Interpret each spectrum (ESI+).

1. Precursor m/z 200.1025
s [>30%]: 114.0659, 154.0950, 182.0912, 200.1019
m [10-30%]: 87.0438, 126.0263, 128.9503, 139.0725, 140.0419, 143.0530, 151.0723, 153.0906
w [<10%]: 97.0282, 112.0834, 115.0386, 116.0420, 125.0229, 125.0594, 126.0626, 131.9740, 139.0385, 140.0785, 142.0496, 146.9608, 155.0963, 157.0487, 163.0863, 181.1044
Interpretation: Likely formula C8H13N3O3 ([M+H]+, ion C8H14N3O3+). Eluted at 0.4 min.

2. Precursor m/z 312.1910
s [>30%]: 70.0650 [C4H8N+], 116.0704 [C5H10NO2+], 197.1281 [C10H17N2O2+], 249.1590 [C14H21N2O2+ (loss of CH5NO2)], 293.2104, 294.1799 [C15H24N3O3+ (loss of H2O)], 312.1908 [C15H26N3O4+ precursor]
m [10-30%]: 72.0806 [C4H10N+], 84.0443 [C4H6NO+], 152.1066 [C9H14NO+], 208.0963 [C11H14NO3+], 236.0913, 248.8996, 251.1758, 260.0910, 266.9109, 278.1009, 294.2130
w [<10%]: 57.0700 [C4H9+], 84.9594, 93.0697 [C7H9+], 95.0852 [C7H11+], 157.0970 [C7H13N2O2+], 184.0958 [C9H14NO3+], 218.0803, 220.9045, 250.0446, 290.0502
Interpretation: Best ion formula, uncertain: C15H26N3O4+. Eluted at 1.5 min.

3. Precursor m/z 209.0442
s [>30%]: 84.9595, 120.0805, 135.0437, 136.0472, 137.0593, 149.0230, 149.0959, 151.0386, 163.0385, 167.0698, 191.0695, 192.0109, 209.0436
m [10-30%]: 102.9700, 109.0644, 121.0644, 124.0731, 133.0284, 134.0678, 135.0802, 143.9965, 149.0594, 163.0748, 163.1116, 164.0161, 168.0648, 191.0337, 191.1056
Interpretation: Precursor loses H2O to 191.0337, CH2O2 to 163.0385, C2H4O2 to 149.0230, C2H2O3 to 135.0437. By mass alone: 121.0644 C8H9O+. No confident formula. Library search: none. Eluted at 2.3 min.

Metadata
Organism: Alternaria
Mass spectrometer: Q Exactive
Material: fungal culture extract
Extract: ethyl acetate
Time: 3 weeks
Method: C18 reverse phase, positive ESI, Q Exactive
Study: Chemical and Genetic Fungal Diversity
